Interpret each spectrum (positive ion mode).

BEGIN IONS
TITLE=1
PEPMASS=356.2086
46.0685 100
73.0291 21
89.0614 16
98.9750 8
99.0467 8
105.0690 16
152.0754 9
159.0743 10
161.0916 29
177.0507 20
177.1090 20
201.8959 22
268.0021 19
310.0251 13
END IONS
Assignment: Low-mass fragments fit 161.0916 C6H13N2O3+, 89.0614 C4H9O2+, 73.0291 C3H5O2+. Eluted at 2.7 min.

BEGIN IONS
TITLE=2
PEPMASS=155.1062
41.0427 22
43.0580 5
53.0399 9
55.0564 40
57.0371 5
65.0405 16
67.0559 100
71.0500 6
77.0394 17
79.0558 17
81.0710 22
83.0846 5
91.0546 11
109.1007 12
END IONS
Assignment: Likely formula C9H14O2 ([M+H]+, ion C9H15O2+). Estimated probability 0.83. Eluted at 2.8 min.
Peak assignments: m/z 109.1007 C8H13+ (CH2O2 lost) | m/z 91.0546 C7H7+ (C2H8O2 lost) | m/z 83.0846 C6H11+ (C3H4O2 lost) | m/z 81.0710 C6H9+ (C3H6O2 lost) | m/z 79.0558 C6H7+ (C3H8O2 lost) | m/z 77.0394 C6H5+ (C3H10O2 lost) | m/z 71.0500 C4H7O+ (C5H8O lost) | m/z 67.0559 C5H7+ (C4H8O2 lost) | m/z 53.0399 C4H5+

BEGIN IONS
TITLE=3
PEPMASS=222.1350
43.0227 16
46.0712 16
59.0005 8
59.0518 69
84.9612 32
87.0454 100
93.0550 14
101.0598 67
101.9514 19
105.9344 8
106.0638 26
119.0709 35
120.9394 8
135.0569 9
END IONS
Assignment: Likely formula C9H16O5 ([M+NH4]+, ion C9H20NO5+). This scan alone may not settle the call. Estimated probability 0.89. Eluted at 2.9 min.
Peak assignments: m/z 119.0709 C5H11O3+ | m/z 101.0598 C5H9O2+ | m/z 93.0550 C3H9O3+ | m/z 87.0454 C4H7O2+
Chance of each structure for C9H16O5 [M+NH4]+: [(2R)-4-methoxy-4-oxobutan-2-yl] (3R)-3-hydroxybutanoate, COC(=O)CC(C)OC(=O)CC(C)O (in silico), p=0.12 | none of these, p=0.88

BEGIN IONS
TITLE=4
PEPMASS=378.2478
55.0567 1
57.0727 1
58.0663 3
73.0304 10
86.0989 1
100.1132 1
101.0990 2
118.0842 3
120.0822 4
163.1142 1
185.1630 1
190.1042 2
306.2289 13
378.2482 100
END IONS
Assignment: Ion formula probably C18H36NO7+. This scan alone may not settle the call. Estimated probability 0.75. Eluted at 3.0 min.
Peak assignments: m/z 378.2482 C18H36NO7+ (precursor) | m/z 306.2289 C15H32NO5+ (C3H4O2 lost) | m/z 120.0822 C8H10N+ | m/z 100.1132 C6H14N+ | m/z 58.0663 C3H8N+

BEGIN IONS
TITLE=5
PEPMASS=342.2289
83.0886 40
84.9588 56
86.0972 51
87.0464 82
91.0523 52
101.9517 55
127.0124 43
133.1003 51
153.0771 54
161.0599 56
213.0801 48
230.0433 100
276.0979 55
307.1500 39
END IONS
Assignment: Low-mass fragments fit 86.0972 C5H12N+. Eluted at 3.1 min.

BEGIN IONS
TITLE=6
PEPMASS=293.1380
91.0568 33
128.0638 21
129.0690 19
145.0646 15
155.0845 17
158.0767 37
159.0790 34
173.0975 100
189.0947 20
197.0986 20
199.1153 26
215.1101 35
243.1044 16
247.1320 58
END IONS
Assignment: Likely formula C16H20O5 ([M+H]+, ion C16H21O5+). Estimated probability 0.84. Eluted at 3.1 min.
Peak assignments: m/z 247.1320 C15H19O3+ (CH2O2 lost) | m/z 243.1044 C15H15O3+ (CH6O2 lost) | m/z 173.0975 C12H13O+ | m/z 155.0845 C12H11+ | m/z 145.0646 C10H9O+ | m/z 129.0690 C10H9+
Chance of each structure for C16H20O5 [M+H]+: COC(=O)CC1C=CC(OC)C2(C)C(=O)C=C(C)C(=O)C12, p=0.13 | 5-[4-(4-methoxy-4-oxobutyl)phenyl]-5-oxopentanoic acid, COC(=O)CCCc1ccc(C(=O)CCCC(=O)O)cc1, p=0.04 | none of these, p=0.83

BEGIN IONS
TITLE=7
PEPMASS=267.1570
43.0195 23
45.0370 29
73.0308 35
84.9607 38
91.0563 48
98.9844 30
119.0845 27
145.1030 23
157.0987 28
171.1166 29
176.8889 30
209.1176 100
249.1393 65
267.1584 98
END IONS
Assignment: No annotation. Eluted at 3.2 min.

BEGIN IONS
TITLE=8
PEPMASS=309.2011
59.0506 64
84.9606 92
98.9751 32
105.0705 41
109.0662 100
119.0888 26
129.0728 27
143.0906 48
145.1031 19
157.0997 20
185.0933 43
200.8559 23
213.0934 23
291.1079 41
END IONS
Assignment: Low-mass fragments fit 109.0662 C7H9O+, 105.0705 C8H9+, 59.0506 C3H7O+. Eluted at 3.2 min.

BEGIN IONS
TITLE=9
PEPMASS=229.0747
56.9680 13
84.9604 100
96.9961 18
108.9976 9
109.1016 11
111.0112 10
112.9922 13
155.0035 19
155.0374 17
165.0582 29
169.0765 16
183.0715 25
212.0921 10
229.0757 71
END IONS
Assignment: Losses from the precursor: CH2O2 + H2O to 165.0582. Low-mass fragments fit 109.1016 C8H13+. Eluted at 3.3 min.

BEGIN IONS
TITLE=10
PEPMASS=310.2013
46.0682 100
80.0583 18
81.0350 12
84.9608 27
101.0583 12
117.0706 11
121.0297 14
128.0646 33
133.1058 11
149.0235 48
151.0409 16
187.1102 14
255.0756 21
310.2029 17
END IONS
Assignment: Low-mass fragments fit 117.0706 C9H9+, 81.0350 C5H5O+. Eluted at 3.3 min.

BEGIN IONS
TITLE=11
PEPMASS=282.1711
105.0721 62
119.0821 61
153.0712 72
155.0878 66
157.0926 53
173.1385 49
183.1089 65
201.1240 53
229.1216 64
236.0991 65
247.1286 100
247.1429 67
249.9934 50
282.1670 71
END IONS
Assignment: Unassigned. Eluted at 3.3 min.

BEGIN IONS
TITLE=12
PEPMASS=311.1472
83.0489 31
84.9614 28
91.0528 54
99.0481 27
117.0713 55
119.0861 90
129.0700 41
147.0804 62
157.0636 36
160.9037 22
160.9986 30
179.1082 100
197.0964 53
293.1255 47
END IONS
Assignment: Low-mass fragments fit 119.0861 C9H11+. Eluted at 3.4 min.

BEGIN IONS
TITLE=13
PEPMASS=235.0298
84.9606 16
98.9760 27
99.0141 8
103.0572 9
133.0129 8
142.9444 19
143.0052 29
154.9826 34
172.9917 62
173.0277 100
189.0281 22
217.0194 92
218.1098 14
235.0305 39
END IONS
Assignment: Losses from the precursor: H2O to 217.0194. Eluted at 3.5 min.

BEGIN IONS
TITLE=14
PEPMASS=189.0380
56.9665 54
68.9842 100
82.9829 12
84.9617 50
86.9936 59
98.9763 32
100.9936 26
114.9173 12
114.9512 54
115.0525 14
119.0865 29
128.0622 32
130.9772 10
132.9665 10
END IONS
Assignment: Reads as inorganic or metal-containing ion. Estimated probability 0.80. Eluted at 3.5 min.

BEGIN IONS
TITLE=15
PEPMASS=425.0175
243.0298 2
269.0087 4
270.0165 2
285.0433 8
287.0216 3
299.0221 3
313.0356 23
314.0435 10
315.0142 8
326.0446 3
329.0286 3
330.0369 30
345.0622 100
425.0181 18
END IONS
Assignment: [M+H]+ of C17H12O11S; best candidate, uncertain: COc1cc2c(=O)oc3c(OC)c(OS(=O)(=O)O)cc4c(=O)oc(c1OC)c2c34. Likely class: Tannins. Estimated probability 0.53. Eluted at 3.7 min.
Peak assignments: m/z 425.0181 C17H13O11S+ (precursor) | m/z 345.0622 C17H13O8+ (SO3 lost)
Chance of each structure for C17H12O11S [M+H]+: COc1cc2c(=O)oc3c(OC)c(OS(=O)(=O)O)cc4c(=O)oc(c1OC)c2c34, p=0.53 | none of these, p=0.47

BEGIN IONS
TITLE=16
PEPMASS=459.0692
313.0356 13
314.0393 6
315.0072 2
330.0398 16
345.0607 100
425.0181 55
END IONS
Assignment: Ion formula probably C17H19N2O11S+. This ion alone may not settle the call. Eluted at 3.7 min.

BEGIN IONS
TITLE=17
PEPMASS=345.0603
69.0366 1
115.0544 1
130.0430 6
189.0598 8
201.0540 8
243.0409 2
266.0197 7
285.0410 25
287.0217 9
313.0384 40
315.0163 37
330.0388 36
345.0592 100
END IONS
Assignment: The ion is C17H13O8+. Likely class: Tannins. Estimated probability 1.00. Eluted at 3.7 min.
Peak assignments: m/z 345.0592 C17H13O8+ (precursor) | m/z 285.0410 C15H9O6+ (C2H4O2 lost) | m/z 201.0540 C12H9O3+

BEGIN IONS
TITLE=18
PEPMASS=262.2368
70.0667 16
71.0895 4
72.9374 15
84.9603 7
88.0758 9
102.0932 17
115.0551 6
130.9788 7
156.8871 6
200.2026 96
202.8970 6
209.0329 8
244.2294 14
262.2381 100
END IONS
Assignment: Candidate ion formulas, none certain: C14H32NO3+ (39% of fragment height). If C14H32NO3+: main product ions: 244.2294 C14H30NO2+, 200.2026 C12H26NO+, 88.0758 C4H10NO+, 70.0667 C4H8N+. Eluted at 3.8 min.

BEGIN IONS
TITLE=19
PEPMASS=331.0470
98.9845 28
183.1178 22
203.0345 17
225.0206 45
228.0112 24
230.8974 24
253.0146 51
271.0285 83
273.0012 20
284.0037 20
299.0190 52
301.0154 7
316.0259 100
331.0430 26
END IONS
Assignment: Losses from the precursor: CH4O to 299.0190. Candidate ion formulas, none certain: C11H16NaO8S+ (70% of fragment height). Eluted at 3.8 min.

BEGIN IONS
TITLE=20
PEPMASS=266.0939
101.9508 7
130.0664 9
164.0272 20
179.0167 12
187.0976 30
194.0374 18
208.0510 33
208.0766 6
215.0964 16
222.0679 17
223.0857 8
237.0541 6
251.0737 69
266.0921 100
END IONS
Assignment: Low-mass fragments fit 130.0664 C9H8N+. Eluted at 3.9 min.

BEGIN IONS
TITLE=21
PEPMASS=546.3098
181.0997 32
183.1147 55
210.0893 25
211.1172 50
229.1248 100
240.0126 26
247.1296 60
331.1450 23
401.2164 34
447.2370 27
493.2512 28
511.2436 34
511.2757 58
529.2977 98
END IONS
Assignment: Losses from the precursor: H2O + NH3 to 511.2757. Eluted at 3.9 min.

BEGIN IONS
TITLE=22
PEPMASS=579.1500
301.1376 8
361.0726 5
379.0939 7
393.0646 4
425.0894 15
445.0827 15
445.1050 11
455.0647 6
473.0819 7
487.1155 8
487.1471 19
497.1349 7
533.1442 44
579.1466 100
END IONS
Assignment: Losses from the precursor: CH2O2 to 533.1442. Candidate ion formulas, none certain: C25H27N2O14+ (97% of fragment height). Eluted at 4.1 min.

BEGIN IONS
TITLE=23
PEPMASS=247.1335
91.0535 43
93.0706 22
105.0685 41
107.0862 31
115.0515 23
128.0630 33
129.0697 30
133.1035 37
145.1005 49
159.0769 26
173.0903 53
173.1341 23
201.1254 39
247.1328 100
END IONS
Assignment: The ion is C15H19O3+. Eluted at 4.1 min.

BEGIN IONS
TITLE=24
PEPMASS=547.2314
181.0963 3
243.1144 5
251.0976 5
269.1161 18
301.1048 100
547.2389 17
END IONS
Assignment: Ion formula probably C30H36NaO8+. Estimated probability 0.73. Eluted at 4.1 min.
Peak assignments: m/z 301.1048 C15H18NaO5+

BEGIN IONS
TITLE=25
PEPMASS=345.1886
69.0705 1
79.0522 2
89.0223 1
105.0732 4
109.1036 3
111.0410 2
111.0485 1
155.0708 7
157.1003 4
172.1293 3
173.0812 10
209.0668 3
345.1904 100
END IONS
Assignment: Likely formula C15H30O7 ([M+Na]+, ion C15H30NaO7+). This ion alone may not settle the call. Estimated probability 0.85. Eluted at 4.2 min.
Peak assignments: m/z 345.1904 C15H30NaO7+ (precursor) | m/z 209.0668 C7H13O7+ | m/z 173.0812 C8H13O4+ | m/z 155.0708 C8H11O3+ | m/z 111.0410 C4H8NaO2+ | m/z 89.0223 C3H5O3+ | m/z 69.0705 C5H9+

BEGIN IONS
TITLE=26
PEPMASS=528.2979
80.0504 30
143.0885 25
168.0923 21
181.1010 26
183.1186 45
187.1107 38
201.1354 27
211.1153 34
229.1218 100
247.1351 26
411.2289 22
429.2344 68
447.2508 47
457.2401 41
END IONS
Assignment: Ion formula probably C30H42NO7+. Estimated probability 0.60. Eluted at 4.3 min.
Peak assignments: m/z 457.2401 C30H33O4+ (H9NO3 lost) | m/z 447.2508 C29H35O4+ (CH7NO3 lost) | m/z 247.1351 C15H19O3+ | m/z 229.1218 C15H17O2+ | m/z 187.1107 C13H15O+ | m/z 183.1186 C14H15+ | m/z 181.1010 C14H13+

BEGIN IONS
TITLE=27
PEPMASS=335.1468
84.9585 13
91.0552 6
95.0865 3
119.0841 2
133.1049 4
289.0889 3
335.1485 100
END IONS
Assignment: Low-mass fragments fit 95.0865 C7H11+, 91.0552 C7H7+. Eluted at 4.3 min.

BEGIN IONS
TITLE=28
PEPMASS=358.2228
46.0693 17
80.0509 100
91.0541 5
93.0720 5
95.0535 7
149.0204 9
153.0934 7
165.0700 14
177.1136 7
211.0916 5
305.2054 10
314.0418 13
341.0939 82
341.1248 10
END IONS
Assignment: Low-mass fragments fit 80.0509 C5H6N+. Eluted at 4.3 min.

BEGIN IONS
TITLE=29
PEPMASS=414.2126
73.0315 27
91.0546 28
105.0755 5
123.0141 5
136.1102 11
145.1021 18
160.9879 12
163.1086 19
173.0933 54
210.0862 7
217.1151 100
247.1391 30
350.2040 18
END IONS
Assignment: Low-mass fragments fit 145.1021 C11H13+, 91.0546 C7H7+. Eluted at 4.3 min.

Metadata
Source given for the study: unidentified soil organisms
Acquired on: TripleTOF 5600
Study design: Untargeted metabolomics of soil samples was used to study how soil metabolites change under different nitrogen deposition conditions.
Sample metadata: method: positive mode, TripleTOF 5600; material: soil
Dataset: Nitrogen deposition soil samples
Tags: untargeted soil metabolomics
Accession: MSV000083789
